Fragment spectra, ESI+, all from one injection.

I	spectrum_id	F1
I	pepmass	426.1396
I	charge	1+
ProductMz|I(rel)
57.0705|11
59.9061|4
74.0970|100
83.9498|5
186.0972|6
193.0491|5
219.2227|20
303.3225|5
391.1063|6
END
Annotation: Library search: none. Formula: undetermined. By mass alone: 74.0970 C4H12N+, 57.0705 C4H9+. Retention 2.1 min.

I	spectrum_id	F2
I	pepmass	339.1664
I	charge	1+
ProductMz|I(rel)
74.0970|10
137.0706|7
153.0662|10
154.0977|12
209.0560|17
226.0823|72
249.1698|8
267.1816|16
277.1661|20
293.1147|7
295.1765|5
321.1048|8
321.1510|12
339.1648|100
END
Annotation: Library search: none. Formula candidates: C15H23N4O5+ (77% of fragment height). Top candidate: [M+H]+ of C15H22N4O5. Assuming C15H23N4O5+: fragment formulas: 295.1765 C14H23N4O3+, 293.1147 C14H17N2O5+, 277.1661 C14H21N4O2+, 267.1816 C13H23N4O2+, 226.0823 C9H12N3O4+, 209.0560 C9H9N2O4+, 154.0977 C7H12N3O+, 153.0662 C7H9N2O2+, 137.0706 C7H9N2O+, 74.0970 C4H12N+. Retention 2.1 min.

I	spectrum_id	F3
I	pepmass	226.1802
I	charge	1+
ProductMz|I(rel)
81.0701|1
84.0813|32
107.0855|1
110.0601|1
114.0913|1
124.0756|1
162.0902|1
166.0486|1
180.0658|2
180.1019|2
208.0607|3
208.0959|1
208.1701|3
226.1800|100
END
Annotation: Ion formula probably C13H24NO2+. Confidence 0.84. Retention 2.1 min.
Assigned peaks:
84.0813 C5H10N+ loss of C8H14O2
114.0913 C6H12NO+ loss of C7H12O
208.1701 C13H22NO+ loss of H2O
226.1800 C13H24NO2+ precursor

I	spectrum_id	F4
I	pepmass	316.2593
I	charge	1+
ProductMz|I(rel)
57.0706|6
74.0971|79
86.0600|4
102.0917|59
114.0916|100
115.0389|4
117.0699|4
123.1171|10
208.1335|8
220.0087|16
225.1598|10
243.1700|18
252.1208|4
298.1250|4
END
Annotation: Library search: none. Formula candidates: C16H34N3O3+ (59% of fragment height). Top candidate: [M+H]+ of C16H33N3O3. Assuming C16H34N3O3+: assigned ions: 243.1700 C12H23N2O3+, 123.1171 C9H15+, 115.0389 C5H7O3+, 114.0916 C6H12NO+, 102.0917 C5H12NO+, 74.0971 C4H12N+, 57.0706 C4H9+. Retention 2.1 min.

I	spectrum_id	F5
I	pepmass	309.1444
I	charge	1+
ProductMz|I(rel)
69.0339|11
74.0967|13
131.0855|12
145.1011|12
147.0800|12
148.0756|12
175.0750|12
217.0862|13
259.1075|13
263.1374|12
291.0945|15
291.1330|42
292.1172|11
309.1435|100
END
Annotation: Ion formula probably C15H21N2O5+. This scan alone may not settle the call. Confidence 0.89. Retention 2.1 min.
Assigned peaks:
69.0339 C4H5O+
74.0967 C4H12N+
131.0855 C10H11+ loss of C5H10N2O5
145.1011 C11H13+ loss of C4H8N2O5
147.0800 C10H11O+ loss of C5H10N2O4
148.0756 C9H10NO+ loss of C6H11NO4
175.0750 C11H11O2+ loss of C4H10N2O3
217.0862 C13H13O3+ loss of C2H8N2O2
259.1075 C14H15N2O3+ loss of CH6O2
309.1435 C15H21N2O5+ precursor

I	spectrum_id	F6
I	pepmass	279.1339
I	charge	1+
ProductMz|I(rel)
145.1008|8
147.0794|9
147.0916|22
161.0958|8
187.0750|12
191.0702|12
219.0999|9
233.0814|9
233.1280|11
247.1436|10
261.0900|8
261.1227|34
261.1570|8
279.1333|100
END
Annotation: Ion formula probably C14H19N2O4+. Confidence 0.60. Retention 2.2 min.
Possible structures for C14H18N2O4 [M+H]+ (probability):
Moskene, Cc1c([N+](=O)[O-])cc2c(c1[N+](=O)[O-])C(C)(C)CC2(C)C 15%
something else 85%
Assigned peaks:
145.1008 C11H13+ loss of C3H6N2O4
147.0916 C9H11N2+ loss of C5H8O4
161.0958 C11H13O+ loss of C3H6N2O3
187.0750 C12H11O2+ loss of C2H8N2O2
191.0702 C11H11O3+ loss of C3H8N2O
233.0814 C13H13O4+ loss of CH6N2
279.1333 C14H19N2O4+ precursor

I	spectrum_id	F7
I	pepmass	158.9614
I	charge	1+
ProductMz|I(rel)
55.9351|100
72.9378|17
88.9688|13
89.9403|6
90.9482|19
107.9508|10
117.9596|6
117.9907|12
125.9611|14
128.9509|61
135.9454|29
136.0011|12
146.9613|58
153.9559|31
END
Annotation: Likely inorganic or metal-containing ion. Confidence 0.80. Retention 2.2 min.

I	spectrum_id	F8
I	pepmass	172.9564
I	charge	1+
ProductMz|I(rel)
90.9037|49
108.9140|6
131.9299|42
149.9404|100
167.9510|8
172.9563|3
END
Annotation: Likely inorganic or metal-containing ion. Confidence 0.80. Retention 2.2 min.

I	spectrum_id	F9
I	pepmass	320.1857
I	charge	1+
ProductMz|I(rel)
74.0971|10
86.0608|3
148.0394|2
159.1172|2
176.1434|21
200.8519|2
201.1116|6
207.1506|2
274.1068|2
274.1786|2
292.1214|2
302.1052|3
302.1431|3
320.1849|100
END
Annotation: Ion formula probably C18H26NO4+. Confidence 0.69. Retention 2.2 min.
Assigned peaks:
74.0971 C4H12N+
86.0608 C4H8NO+
148.0394 C8H6NO2+ loss of C10H20O2
159.1172 C12H15+ loss of C6H11NO4
176.1434 C12H18N+ loss of C6H8O4
320.1849 C18H26NO4+ precursor

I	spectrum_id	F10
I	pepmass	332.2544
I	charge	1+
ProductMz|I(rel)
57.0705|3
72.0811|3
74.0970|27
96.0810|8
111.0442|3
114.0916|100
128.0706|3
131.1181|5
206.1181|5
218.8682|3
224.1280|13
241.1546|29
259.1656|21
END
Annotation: Ion formula probably C16H34N3O4+. Confidence 0.57. Retention 2.2 min.
Assigned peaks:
74.0970 C4H12N+
96.0810 C6H10N+
114.0916 C6H12NO+
131.1181 C6H15N2O+
259.1656 C12H23N2O4+ loss of C4H11N

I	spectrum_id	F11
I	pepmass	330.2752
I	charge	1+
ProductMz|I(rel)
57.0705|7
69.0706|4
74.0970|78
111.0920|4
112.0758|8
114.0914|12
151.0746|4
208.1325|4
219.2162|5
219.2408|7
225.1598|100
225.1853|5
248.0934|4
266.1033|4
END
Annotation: Ion formula probably C17H36N3O3+. This ion alone may not settle the call. Retention 2.3 min.

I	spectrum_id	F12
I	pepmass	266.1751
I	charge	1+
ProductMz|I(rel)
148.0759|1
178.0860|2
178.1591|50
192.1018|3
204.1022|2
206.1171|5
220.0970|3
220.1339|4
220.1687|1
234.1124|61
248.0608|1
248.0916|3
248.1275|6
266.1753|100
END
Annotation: Composition C15H24NO3+; not identified further. Retention 2.3 min.

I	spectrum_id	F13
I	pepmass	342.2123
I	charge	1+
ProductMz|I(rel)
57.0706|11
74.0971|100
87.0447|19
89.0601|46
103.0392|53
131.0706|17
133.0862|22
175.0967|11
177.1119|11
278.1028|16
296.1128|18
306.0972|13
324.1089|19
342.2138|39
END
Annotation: Ion formula probably C14H32NO8+. Confidence 0.85. Retention 2.3 min.
Assigned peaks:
57.0706 C4H9+
87.0447 C4H7O2+
89.0601 C4H9O2+
103.0392 C4H7O3+
131.0706 C6H11O3+
133.0862 C6H13O3+
175.0967 C8H15O4+ loss of C6H17NO4
177.1119 C8H17O4+ loss of C6H15NO4
342.2138 C14H32NO8+ precursor

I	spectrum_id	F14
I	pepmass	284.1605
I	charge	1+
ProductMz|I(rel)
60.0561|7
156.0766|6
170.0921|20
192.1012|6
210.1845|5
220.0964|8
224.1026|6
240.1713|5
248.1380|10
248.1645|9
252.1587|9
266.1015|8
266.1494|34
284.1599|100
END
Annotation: Ion formula probably C13H22N3O4+. This ion alone may not settle the call. Retention 2.3 min.

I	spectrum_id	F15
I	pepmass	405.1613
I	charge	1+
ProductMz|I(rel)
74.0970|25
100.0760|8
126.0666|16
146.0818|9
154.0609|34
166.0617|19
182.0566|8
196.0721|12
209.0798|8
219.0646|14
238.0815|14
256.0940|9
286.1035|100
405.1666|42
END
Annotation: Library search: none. Formula: undetermined. By mass alone: 146.0818 C6H12NO3+, 126.0666 C5H8N3O+, 100.0760 C5H10NO+, 74.0970 C4H12N+. Retention 2.3 min.

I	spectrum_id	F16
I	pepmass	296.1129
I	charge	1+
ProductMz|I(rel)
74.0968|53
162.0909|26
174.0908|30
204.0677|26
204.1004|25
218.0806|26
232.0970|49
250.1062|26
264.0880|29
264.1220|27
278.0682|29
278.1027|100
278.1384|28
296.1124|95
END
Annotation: Ion C14H18NO6+, likely [M+H]+ of C14H17NO6; structure open. Confidence 0.75. Retention 2.3 min.
Possible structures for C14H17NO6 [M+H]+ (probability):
O=C(O)CCC(C(=O)O)N1C(=O)C2C3CCC(C3)C2C1=O 10%
something else 90%
Assigned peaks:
74.0968 C4H12N+
162.0909 C10H12NO+ loss of C4H6O5
232.0970 C13H14NO3+ loss of CH2O2 + H2O
264.0880 C13H14NO5+ loss of CH4O
278.1027 C14H16NO5+ loss of H2O
296.1124 C14H18NO6+ precursor

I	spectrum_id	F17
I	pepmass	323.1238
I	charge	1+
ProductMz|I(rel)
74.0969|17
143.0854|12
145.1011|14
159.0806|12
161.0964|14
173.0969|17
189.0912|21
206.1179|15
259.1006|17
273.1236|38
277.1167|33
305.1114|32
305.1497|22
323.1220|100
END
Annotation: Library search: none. Formula: undetermined. By mass alone: 159.0806 C11H11O+, 145.1011 C11H13+, 143.0854 C11H11+, 74.0969 C4H12N+. Retention 2.3 min.

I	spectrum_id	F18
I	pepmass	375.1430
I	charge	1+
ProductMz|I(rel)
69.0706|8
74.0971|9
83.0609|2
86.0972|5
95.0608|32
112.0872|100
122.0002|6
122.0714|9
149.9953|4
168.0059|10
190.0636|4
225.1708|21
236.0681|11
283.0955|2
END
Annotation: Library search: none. Formula: undetermined. By mass alone: 122.0714 C6H8N3+, 112.0872 C5H10N3+, 95.0608 C5H7N2+. Retention 2.3 min.

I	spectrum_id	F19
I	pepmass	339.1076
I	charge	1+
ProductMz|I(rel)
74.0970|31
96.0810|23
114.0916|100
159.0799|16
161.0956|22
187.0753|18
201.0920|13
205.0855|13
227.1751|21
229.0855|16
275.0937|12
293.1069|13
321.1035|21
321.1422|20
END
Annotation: Ion formula probably C16H19O8+. This ion alone may not settle the call. Retention 2.3 min.

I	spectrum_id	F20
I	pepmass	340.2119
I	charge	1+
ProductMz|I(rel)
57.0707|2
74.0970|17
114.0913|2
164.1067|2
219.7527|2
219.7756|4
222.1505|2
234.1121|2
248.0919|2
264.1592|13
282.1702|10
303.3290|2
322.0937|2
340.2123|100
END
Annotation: Ion formula probably C18H30NO5+. Confidence 0.76. Retention 2.4 min.
Assigned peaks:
57.0707 C4H9+
74.0970 C4H12N+
114.0913 C6H12NO+
164.1067 C10H14NO+ loss of C8H16O4
264.1592 C15H22NO3+ loss of C3H8O2
282.1702 C15H24NO4+ loss of C3H6O
340.2123 C18H30NO5+ precursor

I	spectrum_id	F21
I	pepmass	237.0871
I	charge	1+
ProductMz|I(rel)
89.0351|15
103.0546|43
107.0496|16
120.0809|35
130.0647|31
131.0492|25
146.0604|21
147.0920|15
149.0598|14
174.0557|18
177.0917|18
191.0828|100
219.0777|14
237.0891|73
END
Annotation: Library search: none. Formula: undetermined. Neutral losses: H2O to 219.0777, CH2O2 to 191.0828. By mass alone: 147.0920 C9H11N2+, 131.0492 C9H7O+, 120.0809 C8H10N+, 107.0496 C7H7O+, 103.0546 C8H7+. Retention 2.4 min.

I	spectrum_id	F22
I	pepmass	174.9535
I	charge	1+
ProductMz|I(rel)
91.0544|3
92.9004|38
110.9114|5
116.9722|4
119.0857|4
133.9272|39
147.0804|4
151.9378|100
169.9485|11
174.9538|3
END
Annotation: Likely inorganic or metal-containing ion. Confidence 0.80. Retention 2.4 min.

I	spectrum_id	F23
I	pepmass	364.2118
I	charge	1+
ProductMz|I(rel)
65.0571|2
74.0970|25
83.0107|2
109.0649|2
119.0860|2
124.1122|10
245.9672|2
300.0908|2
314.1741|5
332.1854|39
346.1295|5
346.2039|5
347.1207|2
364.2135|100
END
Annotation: Ion formula probably C20H30NO5+. Retention 2.4 min.

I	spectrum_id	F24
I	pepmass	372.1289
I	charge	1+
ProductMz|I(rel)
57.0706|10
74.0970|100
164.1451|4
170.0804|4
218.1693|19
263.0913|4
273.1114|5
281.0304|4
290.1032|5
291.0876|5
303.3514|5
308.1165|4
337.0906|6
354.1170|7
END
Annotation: Composition C16H22NO9+; not identified further. This scan alone may not settle the call. Confidence 0.93. Retention 2.4 min.
Assigned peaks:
57.0706 C4H9+
74.0970 C4H12N+
263.0913 C14H15O5+ loss of C2H7NO4
290.1032 C15H16NO5+ loss of CH6O4
291.0876 C15H15O6+ loss of CH7NO3

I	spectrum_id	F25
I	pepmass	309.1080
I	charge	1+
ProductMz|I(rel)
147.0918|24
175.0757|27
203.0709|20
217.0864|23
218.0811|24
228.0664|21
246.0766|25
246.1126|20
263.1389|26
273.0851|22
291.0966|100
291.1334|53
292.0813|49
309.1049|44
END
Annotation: Ion C14H17N2O6+, likely [M+H]+ of C14H16N2O6; structure open. This scan alone may not settle the call. Confidence 0.77. Retention 2.4 min.
Assigned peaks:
147.0918 C9H11N2+ loss of C5H6O6
175.0757 C11H11O2+ loss of C3H6N2O4
203.0709 C12H11O3+ loss of C2H6N2O3
217.0864 C13H13O3+ loss of CH4N2O3
218.0811 C12H12NO3+ loss of C2H5NO3
228.0664 C13H10NO3+ loss of CH7NO3
246.0766 C13H12NO4+ loss of CH5NO2

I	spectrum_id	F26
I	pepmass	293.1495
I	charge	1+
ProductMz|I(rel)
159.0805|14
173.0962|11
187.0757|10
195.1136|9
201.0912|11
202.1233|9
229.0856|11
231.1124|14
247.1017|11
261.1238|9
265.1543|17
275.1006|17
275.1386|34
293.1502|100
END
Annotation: Composition C15H21N2O4+; not identified further. Confidence 0.97. Retention 2.4 min.
Possible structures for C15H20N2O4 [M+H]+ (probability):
Epiderstatin, CC1CC(C)C(O)=NC1=CC(=O)CC1CC(=O)N=C(O)C1 9%
Bripiodionen, CC(C)C1OC(=C2C(=O)C(CC(N)=O)N=C2O)C=CC1C 8%
something else 83%
Assigned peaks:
159.0805 C11H11O+ loss of C4H10N2O3
173.0962 C12H13O+ loss of C3H8N2O3
187.0757 C12H11O2+ loss of C3H10N2O2
195.1136 C10H15N2O2+ loss of C5H6O2
201.0912 C13H13O2+ loss of C2H8N2O2
202.1233 C13H16NO+ loss of C2H5NO3
229.0856 C14H13O3+ loss of CH8N2O
231.1124 C13H15N2O2+ loss of C2H6O2
261.1238 C14H17N2O3+ loss of CH4O
293.1502 C15H21N2O4+ precursor

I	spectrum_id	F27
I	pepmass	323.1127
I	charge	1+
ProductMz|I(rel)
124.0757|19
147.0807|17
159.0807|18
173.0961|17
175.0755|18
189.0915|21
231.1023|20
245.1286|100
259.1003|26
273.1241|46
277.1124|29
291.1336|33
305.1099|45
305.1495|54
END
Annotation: Likely metal adduct ion. Confidence 0.55. Retention 2.4 min.

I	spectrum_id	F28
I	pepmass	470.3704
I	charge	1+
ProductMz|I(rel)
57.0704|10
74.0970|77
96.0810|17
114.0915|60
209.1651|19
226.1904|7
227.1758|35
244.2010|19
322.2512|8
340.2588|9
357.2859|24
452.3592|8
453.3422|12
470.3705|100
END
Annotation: Ion C24H48N5O4+, likely [M+H]+ of C24H47N5O4; structure open. Confidence 0.83. Retention 2.5 min.
Possible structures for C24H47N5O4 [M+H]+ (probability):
NCCCCCC(=O)NCCCCCC(=O)NCCCCCC(=O)NCCCCCC(N)=O (in silico) 15%
something else 85%
Assigned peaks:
57.0704 C4H9+
74.0970 C4H12N+
96.0810 C6H10N+
114.0915 C6H12NO+
209.1651 C12H21N2O+
227.1758 C12H23N2O2+
322.2512 C20H34O3+•
357.2859 C18H37N4O3+ loss of C6H11NO
470.3705 C24H48N5O4+ precursor

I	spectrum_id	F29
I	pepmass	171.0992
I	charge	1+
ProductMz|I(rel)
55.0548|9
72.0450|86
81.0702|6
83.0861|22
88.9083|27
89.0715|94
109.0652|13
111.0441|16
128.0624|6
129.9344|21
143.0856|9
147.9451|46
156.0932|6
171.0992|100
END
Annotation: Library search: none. Formula: undetermined. By mass alone: 111.0441 C6H7O2+. Retention 2.5 min.

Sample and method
Source given for the study: environmental samples
Mass spectrometer: Q Exactive
This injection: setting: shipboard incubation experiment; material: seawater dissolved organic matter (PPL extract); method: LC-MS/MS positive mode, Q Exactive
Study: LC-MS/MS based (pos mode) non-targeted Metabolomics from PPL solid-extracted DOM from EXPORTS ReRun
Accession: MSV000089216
